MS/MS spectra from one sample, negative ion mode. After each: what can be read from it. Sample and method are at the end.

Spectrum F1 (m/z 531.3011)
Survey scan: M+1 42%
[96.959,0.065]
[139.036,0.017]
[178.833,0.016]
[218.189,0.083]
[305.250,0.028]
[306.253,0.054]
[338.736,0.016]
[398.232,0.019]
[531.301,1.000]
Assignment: [M-H]- of C27H48O8S; best candidate, uncertain: 5b-Cyprinol sulfate, CC(CCCC(CO)COS(=O)(=O)O)C1CCC2C3C(O)CC4CC(O)CCC4(C)C3CC(O)C12C. Elutes at 2.8 min.

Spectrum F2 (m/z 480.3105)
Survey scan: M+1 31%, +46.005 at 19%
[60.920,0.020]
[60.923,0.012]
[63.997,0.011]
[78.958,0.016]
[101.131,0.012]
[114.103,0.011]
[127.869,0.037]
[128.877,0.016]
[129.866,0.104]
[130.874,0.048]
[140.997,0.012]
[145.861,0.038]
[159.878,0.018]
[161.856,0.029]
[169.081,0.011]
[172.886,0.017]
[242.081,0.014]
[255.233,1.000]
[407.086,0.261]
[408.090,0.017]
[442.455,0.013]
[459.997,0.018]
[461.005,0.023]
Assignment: Tentative formulas, best first: C23H47NO7P-, score 0.23. Elutes at 2.9 min.

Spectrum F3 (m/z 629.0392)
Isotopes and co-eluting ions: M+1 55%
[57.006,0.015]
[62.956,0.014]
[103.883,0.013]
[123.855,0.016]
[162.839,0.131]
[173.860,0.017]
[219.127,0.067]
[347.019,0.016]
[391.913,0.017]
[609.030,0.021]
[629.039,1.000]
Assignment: Reads as inorganic or metal-containing ion. Elutes at 2.7 min.

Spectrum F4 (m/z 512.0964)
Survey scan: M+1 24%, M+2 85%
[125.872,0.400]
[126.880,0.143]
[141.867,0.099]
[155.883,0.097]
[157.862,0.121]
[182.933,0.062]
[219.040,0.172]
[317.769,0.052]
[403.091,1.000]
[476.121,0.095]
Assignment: Reads as inorganic or metal-containing ion. Elutes at 2.9 min.

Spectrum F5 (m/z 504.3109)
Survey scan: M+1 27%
[52.010,0.014]
[78.958,0.071]
[103.066,0.013]
[129.867,0.068]
[130.875,0.053]
[145.862,0.021]
[152.996,0.019]
[161.857,0.017]
[168.043,0.040]
[224.069,0.078]
[279.233,1.000] C18H31O2-
[431.086,0.108]
[504.312,0.061] precursor
Assignment: Best ion formula, uncertain: C25H47NO7P-. This ion alone may not settle the call. Elutes at 2.7 min.

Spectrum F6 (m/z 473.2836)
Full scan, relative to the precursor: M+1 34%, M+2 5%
[205.160,0.038] C14H21O-
[219.014,0.012]
[219.038,0.009]
[457.253,0.018] C27H38O4P- (loss of CH4)
[458.264,0.007]
[473.283,1.000] precursor
Assignment: Best ion formula, uncertain: C28H42O4P-. This scan alone may not settle the call. Elutes at 2.8 min.
Ranked candidates for C28H43O4P [M-H]-: CC(C)(C)CC(C)(C)c1ccc(OP(=O)(O)Oc2ccc(C(C)(C)CC(C)(C)C)cc2)cc1, p=0.28 | bis(2,4-ditert-butylphenyl) hydrogen phosphate, CC(C)(C)c1ccc(OP(=O)(O)Oc2ccc(C(C)(C)C)cc2C(C)(C)C)c(C(C)(C)C)c1, p=0.12 | bis(4-octylphenyl) hydrogen phosphate, CCCCCCCCc1ccc(OP(=O)(O)Oc2ccc(CCCCCCCC)cc2)cc1, p=0.06 | bis(2,6-dibutylphenyl) hydrogen phosphate, CCCCc1cccc(CCCC)c1OP(=O)(O)Oc1c(CCCC)cccc1CCCC, p=0.05 | other, p=0.49

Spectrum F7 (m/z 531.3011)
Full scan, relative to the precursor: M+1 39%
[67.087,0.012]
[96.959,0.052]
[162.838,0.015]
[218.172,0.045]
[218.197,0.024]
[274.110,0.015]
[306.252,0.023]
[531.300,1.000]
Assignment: Best ion formula, uncertain: C27H47O8S-. Elutes at 2.6 min.

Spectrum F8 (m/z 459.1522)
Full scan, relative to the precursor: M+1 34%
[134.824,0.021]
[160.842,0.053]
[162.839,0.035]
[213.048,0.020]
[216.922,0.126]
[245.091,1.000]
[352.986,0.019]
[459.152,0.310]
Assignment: Tentative formulas, best first: C21H23N4O8-, score 0.09. Elutes at 2.8 min.

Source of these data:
Organism or sample type: Danio rerio
MS platform: Thermo Q Exactive HF-X Orbitrap
Preparation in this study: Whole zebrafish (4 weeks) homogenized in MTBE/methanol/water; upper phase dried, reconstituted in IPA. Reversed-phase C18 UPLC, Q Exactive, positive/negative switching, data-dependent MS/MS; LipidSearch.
Time: 4 weeks
Genotype: tango2 mutant
Method: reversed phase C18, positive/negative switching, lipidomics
Material: muscle
Sample: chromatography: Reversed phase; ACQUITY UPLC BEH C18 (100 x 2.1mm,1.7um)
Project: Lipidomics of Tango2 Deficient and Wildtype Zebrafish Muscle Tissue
